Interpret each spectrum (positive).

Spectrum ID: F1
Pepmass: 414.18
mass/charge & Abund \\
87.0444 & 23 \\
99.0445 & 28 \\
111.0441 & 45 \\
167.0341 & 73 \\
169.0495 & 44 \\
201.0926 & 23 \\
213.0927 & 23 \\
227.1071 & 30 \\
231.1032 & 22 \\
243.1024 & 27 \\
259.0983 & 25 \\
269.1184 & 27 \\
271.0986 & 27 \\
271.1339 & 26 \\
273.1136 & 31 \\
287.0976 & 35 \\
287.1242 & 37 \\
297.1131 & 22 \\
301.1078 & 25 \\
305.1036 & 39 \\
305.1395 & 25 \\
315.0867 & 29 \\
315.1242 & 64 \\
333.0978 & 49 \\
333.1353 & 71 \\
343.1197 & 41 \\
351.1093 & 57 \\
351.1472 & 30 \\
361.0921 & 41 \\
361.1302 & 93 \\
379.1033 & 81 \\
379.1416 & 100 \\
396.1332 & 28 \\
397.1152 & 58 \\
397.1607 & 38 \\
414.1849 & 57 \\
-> Likely metal adduct ion. Confidence 0.75. Elutes at 211 s.

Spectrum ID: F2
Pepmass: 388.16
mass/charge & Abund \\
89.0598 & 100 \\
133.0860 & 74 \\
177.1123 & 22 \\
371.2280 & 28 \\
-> Small ions: 133.0860 C6H13O3+, 89.0598 C4H9O2+. Often a marker: 133.0860 (polyethylene glycol unit), 89.0598 (polyethylene glycol unit); isomers are possible. Elutes at 212 s.

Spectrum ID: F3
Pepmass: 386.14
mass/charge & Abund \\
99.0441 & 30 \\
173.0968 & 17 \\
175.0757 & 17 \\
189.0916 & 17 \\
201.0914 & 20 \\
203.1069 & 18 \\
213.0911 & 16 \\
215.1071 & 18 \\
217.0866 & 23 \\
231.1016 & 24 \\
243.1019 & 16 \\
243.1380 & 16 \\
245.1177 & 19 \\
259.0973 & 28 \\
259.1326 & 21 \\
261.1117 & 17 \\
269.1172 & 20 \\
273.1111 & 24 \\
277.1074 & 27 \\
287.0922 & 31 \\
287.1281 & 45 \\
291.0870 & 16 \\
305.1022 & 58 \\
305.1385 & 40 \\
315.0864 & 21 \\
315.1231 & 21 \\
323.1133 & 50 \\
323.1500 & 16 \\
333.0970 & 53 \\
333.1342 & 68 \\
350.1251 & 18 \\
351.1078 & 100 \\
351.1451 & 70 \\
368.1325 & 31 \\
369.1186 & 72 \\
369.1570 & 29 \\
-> Likely metal adduct ion. This scan alone may not settle the call. Confidence 0.70. Elutes at 212 s.

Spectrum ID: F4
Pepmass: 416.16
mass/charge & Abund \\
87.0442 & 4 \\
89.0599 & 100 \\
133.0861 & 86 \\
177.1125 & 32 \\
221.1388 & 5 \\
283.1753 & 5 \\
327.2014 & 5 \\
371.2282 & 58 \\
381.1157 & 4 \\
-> Small ions: 133.0861 C6H13O3+, 89.0599 C4H9O2+. Often a marker: 133.0861 (polyethylene glycol unit), 89.0599 (polyethylene glycol unit); isomers are possible. Elutes at 213 s.

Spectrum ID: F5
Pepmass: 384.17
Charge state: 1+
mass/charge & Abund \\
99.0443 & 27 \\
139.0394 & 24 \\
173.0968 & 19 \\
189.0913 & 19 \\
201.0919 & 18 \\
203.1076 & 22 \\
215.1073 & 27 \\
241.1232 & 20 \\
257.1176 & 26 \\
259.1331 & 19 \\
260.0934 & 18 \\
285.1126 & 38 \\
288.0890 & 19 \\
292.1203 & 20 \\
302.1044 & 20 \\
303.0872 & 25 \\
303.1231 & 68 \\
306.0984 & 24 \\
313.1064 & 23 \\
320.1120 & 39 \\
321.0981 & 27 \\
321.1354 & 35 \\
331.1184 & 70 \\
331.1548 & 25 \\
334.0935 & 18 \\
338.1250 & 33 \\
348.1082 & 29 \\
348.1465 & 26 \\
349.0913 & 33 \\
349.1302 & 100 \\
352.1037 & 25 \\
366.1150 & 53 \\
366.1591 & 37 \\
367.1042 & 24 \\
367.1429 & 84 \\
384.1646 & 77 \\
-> Small ions: 139.0394 C7H7O3+, 99.0443 C5H7O2+. Elutes at 214 s.

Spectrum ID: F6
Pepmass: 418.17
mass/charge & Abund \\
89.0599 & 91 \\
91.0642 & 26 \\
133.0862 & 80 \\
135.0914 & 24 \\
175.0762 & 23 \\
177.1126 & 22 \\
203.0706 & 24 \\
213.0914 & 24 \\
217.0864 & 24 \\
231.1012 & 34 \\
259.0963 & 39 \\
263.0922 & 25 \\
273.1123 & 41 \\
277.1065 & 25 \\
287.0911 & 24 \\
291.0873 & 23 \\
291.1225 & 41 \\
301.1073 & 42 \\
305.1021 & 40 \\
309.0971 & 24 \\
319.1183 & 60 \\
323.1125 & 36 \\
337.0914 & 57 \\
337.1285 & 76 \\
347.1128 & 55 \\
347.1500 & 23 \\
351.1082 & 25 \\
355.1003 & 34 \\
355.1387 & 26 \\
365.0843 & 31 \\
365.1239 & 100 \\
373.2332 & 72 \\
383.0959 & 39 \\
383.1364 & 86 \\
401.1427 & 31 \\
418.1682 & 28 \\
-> Small ions: 135.0914 C8H11N2+, 133.0862 C6H13O3+, 89.0599 C4H9O2+. Often a marker: 133.0862 (polyethylene glycol unit), 89.0599 (polyethylene glycol unit); isomers are possible. Elutes at 214 s.

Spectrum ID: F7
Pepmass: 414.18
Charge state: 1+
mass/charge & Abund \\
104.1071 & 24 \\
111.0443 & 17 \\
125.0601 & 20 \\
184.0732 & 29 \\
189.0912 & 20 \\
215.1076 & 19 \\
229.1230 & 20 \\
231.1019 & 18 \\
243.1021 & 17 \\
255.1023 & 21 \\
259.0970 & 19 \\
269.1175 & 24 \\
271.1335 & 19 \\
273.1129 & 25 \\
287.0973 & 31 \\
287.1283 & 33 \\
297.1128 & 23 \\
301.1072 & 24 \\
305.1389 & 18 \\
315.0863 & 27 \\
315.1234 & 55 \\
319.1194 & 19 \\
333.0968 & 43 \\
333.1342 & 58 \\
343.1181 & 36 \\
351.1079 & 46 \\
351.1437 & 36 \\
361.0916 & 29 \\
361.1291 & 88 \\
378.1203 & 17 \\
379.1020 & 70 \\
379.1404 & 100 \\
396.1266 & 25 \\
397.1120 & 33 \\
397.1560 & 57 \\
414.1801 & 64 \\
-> Likely metal adduct ion. Confidence 0.75. Elutes at 218 s.

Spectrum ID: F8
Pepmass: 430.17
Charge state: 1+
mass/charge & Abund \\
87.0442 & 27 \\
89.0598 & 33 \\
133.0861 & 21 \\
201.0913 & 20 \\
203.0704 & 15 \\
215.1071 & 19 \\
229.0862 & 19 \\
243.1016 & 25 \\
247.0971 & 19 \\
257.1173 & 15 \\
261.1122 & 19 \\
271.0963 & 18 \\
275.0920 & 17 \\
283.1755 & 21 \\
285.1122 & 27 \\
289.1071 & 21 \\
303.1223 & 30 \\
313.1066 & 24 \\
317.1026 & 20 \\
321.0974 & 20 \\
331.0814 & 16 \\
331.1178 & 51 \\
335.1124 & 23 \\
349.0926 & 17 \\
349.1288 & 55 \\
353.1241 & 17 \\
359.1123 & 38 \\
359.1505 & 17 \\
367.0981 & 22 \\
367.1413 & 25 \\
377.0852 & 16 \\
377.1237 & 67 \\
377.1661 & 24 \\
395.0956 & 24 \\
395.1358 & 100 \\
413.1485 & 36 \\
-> Small ions: 133.0861 C6H13O3+, 89.0598 C4H9O2+, 87.0442 C4H7O2+. Often a marker: 133.0861 (polyethylene glycol unit), 89.0598 (polyethylene glycol unit); isomers are possible. Elutes at 218 s.

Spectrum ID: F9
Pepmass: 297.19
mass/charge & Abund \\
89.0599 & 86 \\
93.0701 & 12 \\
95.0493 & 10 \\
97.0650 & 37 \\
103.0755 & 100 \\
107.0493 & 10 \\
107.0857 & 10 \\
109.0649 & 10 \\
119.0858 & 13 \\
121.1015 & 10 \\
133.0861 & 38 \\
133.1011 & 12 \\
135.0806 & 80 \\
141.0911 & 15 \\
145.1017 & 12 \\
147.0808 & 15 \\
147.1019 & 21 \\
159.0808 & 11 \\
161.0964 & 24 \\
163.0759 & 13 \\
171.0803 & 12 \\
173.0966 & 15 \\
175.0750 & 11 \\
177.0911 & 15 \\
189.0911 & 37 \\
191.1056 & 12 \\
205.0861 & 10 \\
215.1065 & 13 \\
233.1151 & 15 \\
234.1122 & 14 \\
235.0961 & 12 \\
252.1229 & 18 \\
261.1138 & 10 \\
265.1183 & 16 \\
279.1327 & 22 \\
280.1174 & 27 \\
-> Small ions: 147.1019 C7H15O3+, 141.0911 C8H13O2+, 135.0806 C9H11O+, 133.1011 C10H13+, 133.0861 C6H13O3+, 121.1015 C9H13+, 119.0858 C9H11+, 109.0649 C7H9O+, 107.0857 C8H11+, 107.0493 C7H7O+, 103.0755 C5H11O2+, 97.0650 C6H9O+, 95.0493 C6H7O+, 93.0701 C7H9+, 89.0599 C4H9O2+. Often a marker: 133.0861 (polyethylene glycol unit), 89.0599 (polyethylene glycol unit); isomers are possible. Elutes at 218 s.

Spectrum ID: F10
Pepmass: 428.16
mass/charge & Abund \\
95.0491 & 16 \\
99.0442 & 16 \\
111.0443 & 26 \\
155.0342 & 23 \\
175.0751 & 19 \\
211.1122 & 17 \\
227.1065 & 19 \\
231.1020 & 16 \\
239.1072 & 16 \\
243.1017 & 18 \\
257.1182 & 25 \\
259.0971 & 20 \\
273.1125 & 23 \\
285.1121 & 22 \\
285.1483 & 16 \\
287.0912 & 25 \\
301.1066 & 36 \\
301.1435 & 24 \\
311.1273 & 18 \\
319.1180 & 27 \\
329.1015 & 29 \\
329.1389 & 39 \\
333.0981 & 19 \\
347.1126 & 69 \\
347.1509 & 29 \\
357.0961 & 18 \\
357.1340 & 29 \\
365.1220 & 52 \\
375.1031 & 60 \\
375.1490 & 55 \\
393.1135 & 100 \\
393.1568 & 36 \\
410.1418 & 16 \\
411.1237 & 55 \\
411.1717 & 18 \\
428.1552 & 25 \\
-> Likely metal adduct ion. This scan alone may not settle the call. Confidence 0.73. Elutes at 219 s.

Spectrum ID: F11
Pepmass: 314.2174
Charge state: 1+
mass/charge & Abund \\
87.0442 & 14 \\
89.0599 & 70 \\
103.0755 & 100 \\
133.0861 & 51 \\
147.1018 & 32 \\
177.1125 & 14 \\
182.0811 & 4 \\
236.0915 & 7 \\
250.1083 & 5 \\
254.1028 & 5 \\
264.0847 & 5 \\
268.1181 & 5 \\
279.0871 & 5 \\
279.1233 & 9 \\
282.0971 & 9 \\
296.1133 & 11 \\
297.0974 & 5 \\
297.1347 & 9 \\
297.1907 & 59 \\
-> Small ions: 103.0755 C5H11O2+, 89.0599 C4H9O2+, 87.0442 C4H7O2+. Often a marker: 89.0599 (polyethylene glycol unit); isomers are possible. Elutes at 219 s.

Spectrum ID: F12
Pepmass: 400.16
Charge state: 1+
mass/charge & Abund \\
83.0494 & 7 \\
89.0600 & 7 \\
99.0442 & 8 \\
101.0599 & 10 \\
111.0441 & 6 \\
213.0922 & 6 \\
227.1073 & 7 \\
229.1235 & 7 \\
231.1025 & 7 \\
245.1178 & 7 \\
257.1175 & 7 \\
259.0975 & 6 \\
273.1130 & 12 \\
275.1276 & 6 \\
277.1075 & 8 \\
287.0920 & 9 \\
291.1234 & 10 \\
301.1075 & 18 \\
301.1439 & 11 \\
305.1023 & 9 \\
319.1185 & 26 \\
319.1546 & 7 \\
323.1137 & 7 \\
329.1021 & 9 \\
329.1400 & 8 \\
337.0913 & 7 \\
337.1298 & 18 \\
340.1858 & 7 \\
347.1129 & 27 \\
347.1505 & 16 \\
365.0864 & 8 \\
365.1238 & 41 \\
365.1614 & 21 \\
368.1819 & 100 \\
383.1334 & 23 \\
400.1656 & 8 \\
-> Small ions: 111.0441 C6H7O2+, 101.0599 C5H9O2+, 99.0442 C5H7O2+, 89.0600 C4H9O2+, 83.0494 C5H7O+. Elutes at 222 s.

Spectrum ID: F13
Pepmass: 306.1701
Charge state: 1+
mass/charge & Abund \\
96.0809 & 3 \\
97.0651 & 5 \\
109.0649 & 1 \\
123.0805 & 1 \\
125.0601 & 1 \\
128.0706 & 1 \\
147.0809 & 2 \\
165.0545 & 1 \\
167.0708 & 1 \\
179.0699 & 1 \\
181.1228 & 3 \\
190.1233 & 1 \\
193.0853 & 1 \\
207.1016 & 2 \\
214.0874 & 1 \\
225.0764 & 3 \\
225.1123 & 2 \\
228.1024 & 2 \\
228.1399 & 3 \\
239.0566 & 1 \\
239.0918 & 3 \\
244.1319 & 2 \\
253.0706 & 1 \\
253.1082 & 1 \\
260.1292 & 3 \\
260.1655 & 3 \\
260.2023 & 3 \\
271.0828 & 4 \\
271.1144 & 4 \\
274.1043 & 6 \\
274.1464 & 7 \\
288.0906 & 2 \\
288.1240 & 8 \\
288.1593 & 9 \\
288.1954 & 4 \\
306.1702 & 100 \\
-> Small ions: 167.0708 C9H11O3+, 128.0706 C6H10NO2+, 125.0601 C7H9O2+, 123.0805 C8H11O+, 109.0649 C7H9O+, 97.0651 C6H9O+, 96.0809 C6H10N+. Elutes at 223 s.

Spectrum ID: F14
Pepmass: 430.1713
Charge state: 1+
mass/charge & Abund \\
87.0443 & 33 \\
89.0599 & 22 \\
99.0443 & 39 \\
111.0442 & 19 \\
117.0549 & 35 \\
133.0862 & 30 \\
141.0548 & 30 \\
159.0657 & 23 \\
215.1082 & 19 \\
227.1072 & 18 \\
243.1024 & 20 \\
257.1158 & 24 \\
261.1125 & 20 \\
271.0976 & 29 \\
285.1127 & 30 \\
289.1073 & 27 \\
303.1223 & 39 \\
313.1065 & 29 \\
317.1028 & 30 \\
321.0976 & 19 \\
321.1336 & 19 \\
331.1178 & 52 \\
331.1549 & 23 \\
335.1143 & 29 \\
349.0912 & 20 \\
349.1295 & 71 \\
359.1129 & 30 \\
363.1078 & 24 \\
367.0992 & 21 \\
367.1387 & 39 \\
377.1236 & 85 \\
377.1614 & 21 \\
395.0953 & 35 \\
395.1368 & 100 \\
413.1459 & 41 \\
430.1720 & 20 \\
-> Small ions: 159.0657 C7H11O4+, 141.0548 C7H9O3+, 133.0862 C6H13O3+, 117.0549 C5H9O3+, 111.0442 C6H7O2+, 99.0443 C5H7O2+, 89.0599 C4H9O2+, 87.0443 C4H7O2+. Often a marker: 133.0862 (polyethylene glycol unit), 89.0599 (polyethylene glycol unit); isomers are possible. Elutes at 224 s.

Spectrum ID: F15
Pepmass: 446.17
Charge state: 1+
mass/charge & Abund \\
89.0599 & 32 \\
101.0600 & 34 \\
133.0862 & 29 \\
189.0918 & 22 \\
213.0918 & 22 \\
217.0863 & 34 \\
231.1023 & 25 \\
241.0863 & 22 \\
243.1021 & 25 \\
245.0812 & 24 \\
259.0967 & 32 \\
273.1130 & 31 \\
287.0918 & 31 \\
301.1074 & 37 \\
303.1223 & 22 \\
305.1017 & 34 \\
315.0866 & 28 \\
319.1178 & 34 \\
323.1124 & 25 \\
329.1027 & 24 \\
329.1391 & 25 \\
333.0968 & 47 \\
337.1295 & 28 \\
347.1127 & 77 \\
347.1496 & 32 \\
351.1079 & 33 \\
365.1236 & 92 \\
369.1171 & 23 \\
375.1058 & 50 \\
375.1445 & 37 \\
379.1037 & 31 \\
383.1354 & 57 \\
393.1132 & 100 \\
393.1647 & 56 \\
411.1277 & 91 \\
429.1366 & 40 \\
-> Small ions: 133.0862 C6H13O3+, 101.0600 C5H9O2+, 89.0599 C4H9O2+. Often a marker: 133.0862 (polyethylene glycol unit), 89.0599 (polyethylene glycol unit); isomers are possible. Elutes at 225 s.

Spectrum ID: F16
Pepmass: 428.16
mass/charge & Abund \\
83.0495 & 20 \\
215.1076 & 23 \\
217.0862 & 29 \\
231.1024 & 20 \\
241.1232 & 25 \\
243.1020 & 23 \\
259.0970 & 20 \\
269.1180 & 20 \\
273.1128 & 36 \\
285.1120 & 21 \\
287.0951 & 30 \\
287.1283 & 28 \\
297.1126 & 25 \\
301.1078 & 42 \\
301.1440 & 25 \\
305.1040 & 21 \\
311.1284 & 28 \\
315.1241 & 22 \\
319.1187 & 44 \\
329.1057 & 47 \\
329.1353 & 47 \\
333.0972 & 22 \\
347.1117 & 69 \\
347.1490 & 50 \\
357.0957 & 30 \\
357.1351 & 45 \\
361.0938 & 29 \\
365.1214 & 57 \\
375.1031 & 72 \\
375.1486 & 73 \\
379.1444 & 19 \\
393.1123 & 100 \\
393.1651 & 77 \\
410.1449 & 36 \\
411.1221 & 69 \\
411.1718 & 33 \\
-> Likely metal adduct ion. Confidence 0.74. Elutes at 226 s.

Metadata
Source given for the study: environmental samples
MS platform: Q Exactive
Material: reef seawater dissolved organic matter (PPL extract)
Extract: solid-phase extraction (PPL)
Setting: coral reef, Moorea
Title: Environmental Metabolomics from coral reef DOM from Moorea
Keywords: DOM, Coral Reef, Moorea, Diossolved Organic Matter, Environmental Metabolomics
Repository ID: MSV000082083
